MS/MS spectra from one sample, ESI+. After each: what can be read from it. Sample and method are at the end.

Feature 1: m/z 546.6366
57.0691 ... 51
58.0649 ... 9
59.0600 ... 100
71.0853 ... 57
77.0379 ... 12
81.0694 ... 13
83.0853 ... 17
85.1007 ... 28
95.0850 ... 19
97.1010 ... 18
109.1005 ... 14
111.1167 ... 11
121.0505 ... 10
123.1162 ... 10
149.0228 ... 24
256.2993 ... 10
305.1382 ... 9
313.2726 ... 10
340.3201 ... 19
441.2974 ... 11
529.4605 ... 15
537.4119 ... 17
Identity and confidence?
Fragments with one fitting formula: 111.1167 C8H15+, 97.1010 C7H13+, 83.0853 C6H11+, 71.0853 C5H11+, 59.0600 C2H7N2+, 58.0649 C3H8N+. Observed at 929 s.

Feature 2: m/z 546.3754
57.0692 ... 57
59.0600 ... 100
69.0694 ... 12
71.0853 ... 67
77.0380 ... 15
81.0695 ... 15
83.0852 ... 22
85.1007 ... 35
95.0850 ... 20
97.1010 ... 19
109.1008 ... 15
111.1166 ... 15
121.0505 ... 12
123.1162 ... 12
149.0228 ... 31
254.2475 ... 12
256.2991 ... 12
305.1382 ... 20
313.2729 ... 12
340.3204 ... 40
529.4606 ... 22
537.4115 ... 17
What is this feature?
Fragments with one fitting formula: 111.1166 C8H15+, 109.1008 C8H13+, 97.1010 C7H13+, 83.0852 C6H11+, 81.0695 C6H9+, 71.0853 C5H11+, 59.0600 C2H7N2+. Observed at 930 s.

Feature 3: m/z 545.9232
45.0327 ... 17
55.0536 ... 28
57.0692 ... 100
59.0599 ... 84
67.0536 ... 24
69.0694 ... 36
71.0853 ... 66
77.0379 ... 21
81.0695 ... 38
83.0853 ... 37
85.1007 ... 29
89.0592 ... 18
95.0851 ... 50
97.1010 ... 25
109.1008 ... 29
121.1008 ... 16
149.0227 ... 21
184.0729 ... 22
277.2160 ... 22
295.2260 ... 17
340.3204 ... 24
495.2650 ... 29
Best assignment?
Fragments with one fitting formula: 121.1008 C9H13+, 97.1010 C7H13+, 83.0853 C6H11+, 81.0695 C6H9+, 71.0853 C5H11+, 59.0599 C2H7N2+. Observed at 930 s.

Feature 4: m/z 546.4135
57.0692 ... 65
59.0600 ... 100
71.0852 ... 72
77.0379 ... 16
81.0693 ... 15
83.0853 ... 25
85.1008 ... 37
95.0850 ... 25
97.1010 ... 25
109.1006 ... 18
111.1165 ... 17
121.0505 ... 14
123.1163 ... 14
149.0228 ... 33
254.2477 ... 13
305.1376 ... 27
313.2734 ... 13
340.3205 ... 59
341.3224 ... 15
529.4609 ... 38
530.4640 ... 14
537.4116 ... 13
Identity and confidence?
Fragments with one fitting formula: 111.1165 C8H15+, 97.1010 C7H13+, 83.0853 C6H11+, 71.0852 C5H11+, 59.0600 C2H7N2+. Observed at 931 s.

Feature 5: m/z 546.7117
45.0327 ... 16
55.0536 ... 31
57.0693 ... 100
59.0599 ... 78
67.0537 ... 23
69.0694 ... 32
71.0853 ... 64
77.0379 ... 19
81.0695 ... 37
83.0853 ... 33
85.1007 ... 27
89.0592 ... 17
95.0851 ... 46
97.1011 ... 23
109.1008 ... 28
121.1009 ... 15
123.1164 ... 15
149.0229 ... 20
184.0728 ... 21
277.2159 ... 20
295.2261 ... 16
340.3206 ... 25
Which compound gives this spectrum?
Fragments with one fitting formula: 121.1009 C9H13+, 109.1008 C8H13+, 97.1011 C7H13+, 83.0853 C6H11+, 81.0695 C6H9+, 71.0853 C5H11+, 59.0599 C2H7N2+. Observed at 931 s.

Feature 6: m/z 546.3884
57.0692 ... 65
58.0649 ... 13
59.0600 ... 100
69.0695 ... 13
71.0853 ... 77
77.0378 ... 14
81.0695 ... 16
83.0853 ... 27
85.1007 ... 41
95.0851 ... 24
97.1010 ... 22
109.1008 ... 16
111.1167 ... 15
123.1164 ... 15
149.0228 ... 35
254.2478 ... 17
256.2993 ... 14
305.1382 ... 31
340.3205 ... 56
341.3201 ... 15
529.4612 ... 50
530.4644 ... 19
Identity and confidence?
Fragments with one fitting formula: 111.1167 C8H15+, 109.1008 C8H13+, 97.1010 C7H13+, 95.0851 C7H11+, 83.0853 C6H11+, 81.0695 C6H9+, 71.0853 C5H11+, 69.0695 C5H9+, 59.0600 C2H7N2+, 58.0649 C3H8N+. Observed at 931 s.

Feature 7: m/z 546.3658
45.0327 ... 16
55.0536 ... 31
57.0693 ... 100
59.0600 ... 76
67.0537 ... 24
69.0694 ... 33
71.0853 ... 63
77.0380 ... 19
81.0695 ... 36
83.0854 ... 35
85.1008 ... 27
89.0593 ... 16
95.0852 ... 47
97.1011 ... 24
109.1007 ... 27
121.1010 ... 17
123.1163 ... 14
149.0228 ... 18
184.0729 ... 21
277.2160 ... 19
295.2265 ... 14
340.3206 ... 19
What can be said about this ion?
Ion formula probably C25H56NO9S+. This spectrum alone may not be enough to confirm it. Observed at 932 s.
Candidates for C25H52O9S [M+NH4]+, with the chance of each: CCCCCCCCCCCCCCCOCCOCCOCCOCCOCCOS(=O)(=O)O 37%; other 63%
Annotated peaks: 295.2265: C18H31O3+; 277.2160: C18H29O2+; 184.0729: C9H12O4+•; 149.0228: C8H5O3+; 123.1163: C9H15+; 121.1010: C9H13+; 109.1007: C8H13+; 97.1011: C7H13+; 95.0852: C7H11+; 89.0593: C4H9O2+; 85.1008: C6H13+; 83.0854: C6H11+; 81.0695: C6H9+; 77.0380: C6H5+; 71.0853: C5H11+; 69.0694: C5H9+; 67.0537: C5H7+; 57.0693: C4H9+; 55.0536: C4H7+; 45.0327: C2H5O+

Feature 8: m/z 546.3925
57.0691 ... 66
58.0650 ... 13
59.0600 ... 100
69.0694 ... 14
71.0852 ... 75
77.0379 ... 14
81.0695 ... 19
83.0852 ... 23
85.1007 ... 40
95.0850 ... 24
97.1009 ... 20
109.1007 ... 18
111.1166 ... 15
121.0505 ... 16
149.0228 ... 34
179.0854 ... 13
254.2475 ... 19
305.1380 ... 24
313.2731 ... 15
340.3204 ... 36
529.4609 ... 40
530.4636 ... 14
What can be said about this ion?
Fragments with one fitting formula: 111.1166 C8H15+, 97.1009 C7H13+, 83.0852 C6H11+, 81.0695 C6H9+, 71.0852 C5H11+, 59.0600 C2H7N2+, 58.0650 C3H8N+. Observed at 932 s.

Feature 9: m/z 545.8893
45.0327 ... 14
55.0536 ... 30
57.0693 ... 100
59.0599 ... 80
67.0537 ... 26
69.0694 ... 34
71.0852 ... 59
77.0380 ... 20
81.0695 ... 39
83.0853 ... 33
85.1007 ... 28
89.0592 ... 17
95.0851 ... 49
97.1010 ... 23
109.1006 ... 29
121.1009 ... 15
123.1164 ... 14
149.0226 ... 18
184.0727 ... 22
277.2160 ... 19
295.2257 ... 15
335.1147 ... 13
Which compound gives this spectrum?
Fragments with one fitting formula: 121.1009 C9H13+, 97.1010 C7H13+, 83.0853 C6H11+, 81.0695 C6H9+, 71.0852 C5H11+, 59.0599 C2H7N2+. Observed at 932 s.

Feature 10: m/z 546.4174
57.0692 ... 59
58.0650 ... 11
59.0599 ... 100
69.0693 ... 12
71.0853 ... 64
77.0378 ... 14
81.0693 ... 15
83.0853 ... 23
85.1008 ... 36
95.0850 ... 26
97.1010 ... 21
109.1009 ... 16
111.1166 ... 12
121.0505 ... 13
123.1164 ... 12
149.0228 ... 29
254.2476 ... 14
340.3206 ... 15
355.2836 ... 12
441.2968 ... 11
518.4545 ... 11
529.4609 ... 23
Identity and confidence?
Fragments with one fitting formula: 111.1166 C8H15+, 109.1009 C8H13+, 97.1010 C7H13+, 85.1008 C6H13+, 83.0853 C6H11+, 71.0853 C5H11+, 58.0650 C3H8N+. Observed at 933 s.

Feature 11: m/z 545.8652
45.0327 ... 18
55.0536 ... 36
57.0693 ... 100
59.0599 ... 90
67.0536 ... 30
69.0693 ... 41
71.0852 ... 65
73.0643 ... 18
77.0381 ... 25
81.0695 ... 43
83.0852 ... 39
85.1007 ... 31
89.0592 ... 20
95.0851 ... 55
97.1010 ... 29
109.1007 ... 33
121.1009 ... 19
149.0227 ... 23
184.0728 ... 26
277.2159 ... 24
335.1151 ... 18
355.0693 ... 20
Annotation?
Fragments with one fitting formula: 121.1009 C9H13+, 97.1010 C7H13+, 83.0852 C6H11+, 81.0695 C6H9+, 71.0852 C5H11+. Observed at 934 s.

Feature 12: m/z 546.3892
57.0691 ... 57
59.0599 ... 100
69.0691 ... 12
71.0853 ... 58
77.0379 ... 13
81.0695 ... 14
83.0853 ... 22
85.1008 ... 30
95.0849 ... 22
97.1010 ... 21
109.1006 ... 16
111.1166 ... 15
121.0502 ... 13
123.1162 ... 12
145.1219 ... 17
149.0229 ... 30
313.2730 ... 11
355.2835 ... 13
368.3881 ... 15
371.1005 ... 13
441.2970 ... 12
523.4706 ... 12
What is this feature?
Fragments with one fitting formula: 111.1166 C8H15+, 97.1010 C7H13+, 85.1008 C6H13+, 83.0853 C6H11+, 71.0853 C5H11+. Observed at 934 s.

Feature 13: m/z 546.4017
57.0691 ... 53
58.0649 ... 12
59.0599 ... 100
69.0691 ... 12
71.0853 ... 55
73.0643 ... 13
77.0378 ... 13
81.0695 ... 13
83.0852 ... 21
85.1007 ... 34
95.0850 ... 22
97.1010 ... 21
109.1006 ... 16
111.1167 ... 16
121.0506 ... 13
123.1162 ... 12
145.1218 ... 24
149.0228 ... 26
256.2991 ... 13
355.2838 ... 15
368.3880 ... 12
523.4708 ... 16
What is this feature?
Fragments with one fitting formula: 111.1167 C8H15+, 97.1010 C7H13+, 83.0852 C6H11+, 81.0695 C6H9+, 71.0853 C5H11+, 59.0599 C2H7N2+, 58.0649 C3H8N+. Observed at 935 s.

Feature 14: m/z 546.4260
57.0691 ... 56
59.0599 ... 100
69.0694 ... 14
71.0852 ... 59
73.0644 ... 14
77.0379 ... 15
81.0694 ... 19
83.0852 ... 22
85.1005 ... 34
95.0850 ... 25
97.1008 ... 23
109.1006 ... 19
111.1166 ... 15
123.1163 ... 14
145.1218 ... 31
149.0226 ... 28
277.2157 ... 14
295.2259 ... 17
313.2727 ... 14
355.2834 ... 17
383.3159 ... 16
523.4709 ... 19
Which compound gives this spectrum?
Fragments with one fitting formula: 111.1166 C8H15+, 97.1008 C7H13+, 83.0852 C6H11+, 71.0852 C5H11+. Observed at 936 s.

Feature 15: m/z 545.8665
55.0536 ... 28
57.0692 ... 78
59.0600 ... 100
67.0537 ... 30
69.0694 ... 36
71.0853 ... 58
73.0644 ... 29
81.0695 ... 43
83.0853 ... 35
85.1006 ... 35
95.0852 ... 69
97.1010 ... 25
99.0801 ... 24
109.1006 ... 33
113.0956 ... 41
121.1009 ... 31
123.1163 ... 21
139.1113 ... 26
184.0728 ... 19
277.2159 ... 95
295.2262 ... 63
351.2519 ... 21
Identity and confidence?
Fragments with one fitting formula: 121.1009 C9H13+, 99.0801 C6H11O+, 97.1010 C7H13+, 95.0852 C7H11+, 83.0853 C6H11+, 81.0695 C6H9+, 73.0644 C4H9O+, 71.0853 C5H11+, 59.0600 C2H7N2+. Observed at 936 s.

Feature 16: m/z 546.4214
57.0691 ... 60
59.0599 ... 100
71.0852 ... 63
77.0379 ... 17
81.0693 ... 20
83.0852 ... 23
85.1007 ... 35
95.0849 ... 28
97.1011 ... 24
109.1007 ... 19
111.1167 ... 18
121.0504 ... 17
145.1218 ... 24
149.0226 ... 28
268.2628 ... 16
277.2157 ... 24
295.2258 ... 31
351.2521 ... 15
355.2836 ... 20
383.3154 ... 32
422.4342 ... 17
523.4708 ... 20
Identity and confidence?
Fragments with one fitting formula: 111.1167 C8H15+, 97.1011 C7H13+, 83.0852 C6H11+, 71.0852 C5H11+. Observed at 937 s.

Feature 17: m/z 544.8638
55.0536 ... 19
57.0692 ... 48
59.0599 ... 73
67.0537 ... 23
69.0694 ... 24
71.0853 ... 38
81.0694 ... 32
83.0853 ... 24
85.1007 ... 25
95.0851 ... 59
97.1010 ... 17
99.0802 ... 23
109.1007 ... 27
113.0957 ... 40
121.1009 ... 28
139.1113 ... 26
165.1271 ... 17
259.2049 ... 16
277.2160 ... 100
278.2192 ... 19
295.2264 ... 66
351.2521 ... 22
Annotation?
Fragments with one fitting formula: 165.1271 C11H17O+, 121.1009 C9H13+, 113.0957 C7H13O+, 99.0802 C6H11O+, 97.1010 C7H13+, 83.0853 C6H11+, 71.0853 C5H11+. Observed at 937 s.

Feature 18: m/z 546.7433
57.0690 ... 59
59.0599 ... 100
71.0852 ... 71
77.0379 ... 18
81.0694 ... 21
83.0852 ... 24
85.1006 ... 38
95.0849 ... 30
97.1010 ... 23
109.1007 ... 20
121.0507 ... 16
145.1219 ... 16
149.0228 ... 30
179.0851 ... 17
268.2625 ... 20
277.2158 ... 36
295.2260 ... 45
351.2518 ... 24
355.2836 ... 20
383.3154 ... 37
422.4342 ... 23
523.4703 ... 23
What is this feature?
Fragments with one fitting formula: 97.1010 C7H13+, 83.0852 C6H11+, 71.0852 C5H11+. Observed at 938 s.

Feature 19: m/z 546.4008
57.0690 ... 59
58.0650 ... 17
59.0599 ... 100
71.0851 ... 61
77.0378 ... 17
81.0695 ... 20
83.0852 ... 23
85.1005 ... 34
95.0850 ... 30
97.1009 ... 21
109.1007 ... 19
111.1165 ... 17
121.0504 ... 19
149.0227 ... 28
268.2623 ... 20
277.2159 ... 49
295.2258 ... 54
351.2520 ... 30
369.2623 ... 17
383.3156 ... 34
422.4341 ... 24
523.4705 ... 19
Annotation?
Fragments with one fitting formula: 111.1165 C8H15+, 97.1009 C7H13+, 83.0852 C6H11+, 81.0695 C6H9+, 71.0851 C5H11+, 58.0650 C3H8N+. Observed at 938 s.

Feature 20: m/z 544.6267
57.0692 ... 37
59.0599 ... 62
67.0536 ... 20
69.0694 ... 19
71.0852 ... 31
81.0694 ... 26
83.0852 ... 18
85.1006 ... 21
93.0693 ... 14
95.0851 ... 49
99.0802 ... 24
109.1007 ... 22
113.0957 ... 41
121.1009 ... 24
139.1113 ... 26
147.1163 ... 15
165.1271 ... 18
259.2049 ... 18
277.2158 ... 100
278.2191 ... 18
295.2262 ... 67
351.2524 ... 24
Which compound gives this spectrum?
Fragments with one fitting formula: 165.1271 C11H17O+, 121.1009 C9H13+, 99.0802 C6H11O+, 83.0852 C6H11+, 71.0852 C5H11+. Observed at 939 s.

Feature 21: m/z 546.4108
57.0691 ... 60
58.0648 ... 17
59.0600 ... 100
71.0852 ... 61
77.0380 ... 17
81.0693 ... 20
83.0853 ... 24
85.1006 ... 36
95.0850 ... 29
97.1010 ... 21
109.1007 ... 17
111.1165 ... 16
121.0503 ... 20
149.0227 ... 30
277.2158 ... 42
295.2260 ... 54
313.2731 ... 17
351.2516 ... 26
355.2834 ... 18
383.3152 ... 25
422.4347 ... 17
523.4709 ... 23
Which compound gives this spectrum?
Fragments with one fitting formula: 111.1165 C8H15+, 97.1010 C7H13+, 83.0853 C6H11+, 71.0852 C5H11+, 59.0600 C2H7N2+, 58.0648 C3H8N+. Observed at 939 s.

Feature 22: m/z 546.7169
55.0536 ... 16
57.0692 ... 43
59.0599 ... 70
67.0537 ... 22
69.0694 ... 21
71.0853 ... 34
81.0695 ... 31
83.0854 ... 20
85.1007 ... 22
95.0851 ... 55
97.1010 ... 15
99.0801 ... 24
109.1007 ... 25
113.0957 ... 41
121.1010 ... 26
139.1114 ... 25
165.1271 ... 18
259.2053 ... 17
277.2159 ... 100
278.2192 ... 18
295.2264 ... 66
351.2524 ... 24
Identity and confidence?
Fragments with one fitting formula: 165.1271 C11H17O+, 139.1114 C9H15O+, 121.1010 C9H13+, 113.0957 C7H13O+, 99.0801 C6H11O+, 97.1010 C7H13+, 83.0854 C6H11+, 81.0695 C6H9+, 71.0853 C5H11+. Observed at 939 s.

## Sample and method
Organism listed for the study: Water
Study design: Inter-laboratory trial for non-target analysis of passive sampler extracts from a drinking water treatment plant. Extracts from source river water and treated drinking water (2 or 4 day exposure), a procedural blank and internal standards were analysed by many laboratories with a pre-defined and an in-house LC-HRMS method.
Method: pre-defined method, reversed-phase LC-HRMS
Material: drinking water passive sampler extract
Tags: Network
Accession: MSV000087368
